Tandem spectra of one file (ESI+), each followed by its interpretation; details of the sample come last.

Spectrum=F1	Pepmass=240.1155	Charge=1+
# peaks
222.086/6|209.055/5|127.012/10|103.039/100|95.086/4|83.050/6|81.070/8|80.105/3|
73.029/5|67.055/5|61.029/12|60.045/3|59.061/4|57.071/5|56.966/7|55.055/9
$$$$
Low-mass fragments fit 81.070 C6H9+, 57.071 C4H9+, 55.055 C4H7+. tR 2.9 min.

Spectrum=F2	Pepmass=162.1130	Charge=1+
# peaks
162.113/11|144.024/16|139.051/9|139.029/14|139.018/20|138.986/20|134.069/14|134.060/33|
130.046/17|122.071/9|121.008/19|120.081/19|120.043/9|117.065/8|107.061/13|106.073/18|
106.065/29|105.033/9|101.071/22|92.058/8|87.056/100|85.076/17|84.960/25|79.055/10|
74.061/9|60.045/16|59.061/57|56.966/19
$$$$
Best ion formula, uncertain: C7H16NO3+. A better scan would help confirm this. tR 3.0 min.

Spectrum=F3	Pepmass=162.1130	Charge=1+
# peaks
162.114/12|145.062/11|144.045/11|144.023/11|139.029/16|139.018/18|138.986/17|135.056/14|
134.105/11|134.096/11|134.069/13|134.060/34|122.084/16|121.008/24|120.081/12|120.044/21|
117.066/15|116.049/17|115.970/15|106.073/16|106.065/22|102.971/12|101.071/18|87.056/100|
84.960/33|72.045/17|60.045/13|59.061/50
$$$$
Best ion formula, uncertain: C7H16NO3+. A better scan would help confirm this. tR 2.9 min.

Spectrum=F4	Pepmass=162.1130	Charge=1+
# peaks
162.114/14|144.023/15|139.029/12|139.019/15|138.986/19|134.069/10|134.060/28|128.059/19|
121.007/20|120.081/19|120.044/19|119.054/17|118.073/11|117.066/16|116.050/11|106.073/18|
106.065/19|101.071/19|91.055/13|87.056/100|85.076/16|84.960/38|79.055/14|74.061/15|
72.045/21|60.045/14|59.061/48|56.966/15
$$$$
Best ion formula, uncertain: C7H16NO3+. A better scan would help confirm this. tR 3.0 min.

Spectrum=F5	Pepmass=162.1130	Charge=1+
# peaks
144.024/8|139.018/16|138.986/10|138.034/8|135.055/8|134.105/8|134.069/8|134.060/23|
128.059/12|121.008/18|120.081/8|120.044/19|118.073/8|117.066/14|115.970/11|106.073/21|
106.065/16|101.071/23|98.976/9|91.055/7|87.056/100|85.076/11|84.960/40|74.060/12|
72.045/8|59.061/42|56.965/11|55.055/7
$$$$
Best ion formula, uncertain: C7H16NO3+. A better scan would help confirm this. tR 3.0 min.

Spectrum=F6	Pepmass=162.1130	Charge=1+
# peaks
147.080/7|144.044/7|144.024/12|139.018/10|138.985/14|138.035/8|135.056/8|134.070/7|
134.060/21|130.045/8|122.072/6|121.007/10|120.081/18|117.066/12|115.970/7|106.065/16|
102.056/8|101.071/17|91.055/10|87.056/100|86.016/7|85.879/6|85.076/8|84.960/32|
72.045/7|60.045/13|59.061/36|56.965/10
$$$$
Best ion formula, uncertain: C7H16NO3+. A better scan would help confirm this. tR 3.0 min.

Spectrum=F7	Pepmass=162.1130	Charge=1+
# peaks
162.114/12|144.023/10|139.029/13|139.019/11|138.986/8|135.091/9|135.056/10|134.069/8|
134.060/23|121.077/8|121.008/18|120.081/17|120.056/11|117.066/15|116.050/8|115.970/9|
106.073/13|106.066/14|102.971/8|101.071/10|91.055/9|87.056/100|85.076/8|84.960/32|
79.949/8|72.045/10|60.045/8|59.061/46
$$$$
Best ion formula, uncertain: C7H16NO3+. A better scan would help confirm this. tR 3.0 min.

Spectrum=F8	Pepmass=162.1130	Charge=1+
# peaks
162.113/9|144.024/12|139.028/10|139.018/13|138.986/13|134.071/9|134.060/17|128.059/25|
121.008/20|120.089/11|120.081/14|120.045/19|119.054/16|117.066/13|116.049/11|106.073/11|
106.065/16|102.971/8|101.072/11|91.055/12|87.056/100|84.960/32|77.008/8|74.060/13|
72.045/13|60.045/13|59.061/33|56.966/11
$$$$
Best ion formula, uncertain: C7H16NO3+. A better scan would help confirm this. tR 3.0 min.

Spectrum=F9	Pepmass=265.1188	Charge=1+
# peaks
247.132/42|209.117/45 "C12H17O3+"|193.085/87 "C11H13O3+"|191.106/43 "C12H15O2+"|187.112/42|175.076/78 "C11H11O2+"|159.117/53 "C12H15+"|159.080/45 "C11H11O+"|
147.080/64 "C10H11O+"|145.101/64 "C11H13+"|135.117/45 "C10H15+"|131.086/42 "C10H11+"|121.101/57 "C9H13+"|121.065/39 "C8H9O+"|119.085/58 "C9H11+"|111.044/98 "C6H7O2+"|
109.101/37 "C8H13+"|107.086/69 "C8H11+"|105.070/81 "C8H9+"|95.086/83 "C7H11+"|95.050/62 "C6H7O+"|93.070/75 "C7H9+"|91.054/42 "C7H7+"|81.070/100 "C6H9+"|
79.055/51 "C6H7+"|69.070/71 "C5H9+"|67.055/52 "C5H7+"|57.071/98 "C4H9+"
$$$$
The ion is C13H17N2O4+. A better scan would help confirm this. tR 2.9 min.

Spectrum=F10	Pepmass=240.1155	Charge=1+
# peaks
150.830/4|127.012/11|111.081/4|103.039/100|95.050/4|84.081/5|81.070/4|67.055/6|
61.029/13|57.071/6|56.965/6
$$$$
Low-mass fragments fit 67.055 C5H7+, 57.071 C4H9+. tR 2.9 min.

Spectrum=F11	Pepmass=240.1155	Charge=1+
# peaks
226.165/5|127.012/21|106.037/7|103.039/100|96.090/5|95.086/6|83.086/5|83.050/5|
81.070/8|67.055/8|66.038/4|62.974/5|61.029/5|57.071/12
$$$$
Low-mass fragments fit 95.086 C7H11+, 83.086 C6H11+, 81.070 C6H9+, 67.055 C5H7+, 57.071 C4H9+. tR 2.9 min.

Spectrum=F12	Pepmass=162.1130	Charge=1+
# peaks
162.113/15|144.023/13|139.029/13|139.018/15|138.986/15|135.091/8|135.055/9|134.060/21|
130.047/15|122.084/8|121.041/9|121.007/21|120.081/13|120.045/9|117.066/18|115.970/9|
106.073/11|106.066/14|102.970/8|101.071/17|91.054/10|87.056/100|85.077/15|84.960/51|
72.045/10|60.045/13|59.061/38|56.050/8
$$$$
Best ion formula, uncertain: C7H16NO3+. A better scan would help confirm this. tR 2.9 min.

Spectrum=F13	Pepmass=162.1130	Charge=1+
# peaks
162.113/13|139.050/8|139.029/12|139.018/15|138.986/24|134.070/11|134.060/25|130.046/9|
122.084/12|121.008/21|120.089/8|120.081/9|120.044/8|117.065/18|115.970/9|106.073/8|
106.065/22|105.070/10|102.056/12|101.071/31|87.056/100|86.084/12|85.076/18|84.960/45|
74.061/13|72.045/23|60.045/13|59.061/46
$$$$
Best ion formula, uncertain: C7H16NO3+. A better scan would help confirm this. tR 2.9 min.

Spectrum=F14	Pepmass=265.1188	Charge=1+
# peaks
250.156/8|247.206/9|247.168/10|229.196/8|207.099/100|191.106/9 "C12H15O2+"|159.117/10 "C12H15+"|149.096/11 "C10H13O+"|
135.117/11 "C10H15+"|123.080/11 "C8H11O+"|121.101/14 "C9H13+"|119.086/11 "C9H11+"|111.044/10 "C6H7O2+"|109.101/18 "C8H13+"|107.086/19 "C8H11+"|105.070/18 "C8H9+"|
99.044/9 "C5H7O2+"|95.086/29 "C7H11+"|95.049/14 "C6H7O+"|93.070/20 "C7H9+"|91.054/9 "C7H7+"|83.049/10 "C5H7O+"|81.070/21 "C6H9+"|71.050/9 "C4H7O+"|
69.071/20 "C5H9+"|67.055/12 "C5H7+"|57.071/28 "C4H9+"|55.055/13 "C4H7+"
$$$$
The ion is C13H17N2O4+. A better scan would help confirm this. tR 3.0 min.

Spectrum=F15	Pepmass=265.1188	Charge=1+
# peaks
247.241/20|247.133/28|209.117/23 "C12H17O3+"|207.100/100|177.127/18 "C12H17O+"|149.132/19 "C11H17+"|135.117/19 "C10H15+"|135.081/20 "C9H11O+"|
131.085/19 "C10H11+"|121.101/34 "C9H13+"|119.085/22 "C9H11+"|109.101/36 "C8H13+"|109.065/24 "C7H9O+"|107.086/30 "C8H11+"|105.070/31 "C8H9+"|99.044/18 "C5H7O2+"|
97.065/23 "C6H9O+"|95.086/72 "C7H11+"|95.050/26 "C6H7O+"|93.070/40 "C7H9+"|91.055/21 "C7H7+"|83.086/20 "C6H11+"|81.070/70 "C6H9+"|79.055/20 "C6H7+"|
69.070/49 "C5H9+"|67.055/19 "C5H7+"|57.071/79 "C4H9+"|55.055/38 "C4H7+"
$$$$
The ion is C13H17N2O4+. tR 3.0 min.

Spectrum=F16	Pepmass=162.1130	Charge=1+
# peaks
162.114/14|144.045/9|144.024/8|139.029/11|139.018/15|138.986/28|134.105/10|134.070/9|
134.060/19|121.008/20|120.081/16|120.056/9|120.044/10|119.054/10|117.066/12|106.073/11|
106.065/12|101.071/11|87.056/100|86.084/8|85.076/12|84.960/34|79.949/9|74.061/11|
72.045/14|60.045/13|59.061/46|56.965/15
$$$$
Best ion formula, uncertain: C7H16NO3+. A better scan would help confirm this. tR 3.0 min.

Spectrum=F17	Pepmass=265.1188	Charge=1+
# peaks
247.168/37|247.133/41|209.117/45 "C12H17O3+"|193.086/74 "C11H13O3+"|191.107/39 "C12H15O2+"|187.111/42|175.075/60 "C11H11O2+"|161.096/42 "C11H13O+"|
159.117/66 "C12H15+"|159.080/54 "C11H11O+"|147.080/61 "C10H11O+"|145.101/46 "C11H13+"|133.101/39 "C10H13+"|131.085/42 "C10H11+"|119.086/54 "C9H11+"|111.044/80 "C6H7O2+"|
109.101/54 "C8H13+"|107.086/65 "C8H11+"|105.070/88 "C8H9+"|95.086/95 "C7H11+"|95.049/88 "C6H7O+"|93.070/79 "C7H9+"|91.055/50 "C7H7+"|81.070/100 "C6H9+"|
79.055/43 "C6H7+"|69.071/69 "C5H9+"|67.055/46 "C5H7+"|57.071/98 "C4H9+"
$$$$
Best ion formula, uncertain: C13H17N2O4+. tR 2.9 min.

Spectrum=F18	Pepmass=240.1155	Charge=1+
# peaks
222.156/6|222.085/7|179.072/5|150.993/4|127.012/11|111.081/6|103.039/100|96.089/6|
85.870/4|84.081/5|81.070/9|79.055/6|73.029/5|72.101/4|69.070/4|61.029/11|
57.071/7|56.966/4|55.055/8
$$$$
Low-mass fragments fit 81.070 C6H9+, 79.055 C6H7+, 57.071 C4H9+, 55.055 C4H7+. tR 2.9 min.

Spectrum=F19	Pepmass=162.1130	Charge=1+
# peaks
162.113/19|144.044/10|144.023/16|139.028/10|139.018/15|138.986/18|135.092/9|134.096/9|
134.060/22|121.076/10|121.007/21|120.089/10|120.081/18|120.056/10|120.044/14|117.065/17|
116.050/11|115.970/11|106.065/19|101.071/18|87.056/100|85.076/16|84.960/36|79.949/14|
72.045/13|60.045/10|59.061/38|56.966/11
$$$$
Best ion formula, uncertain: C7H16NO3+. A better scan would help confirm this. tR 2.9 min.

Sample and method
Acquired on: Q Exactive Plus
Run type: pooled QC
Data set: Swabbing Project Massive Documents data
Keywords: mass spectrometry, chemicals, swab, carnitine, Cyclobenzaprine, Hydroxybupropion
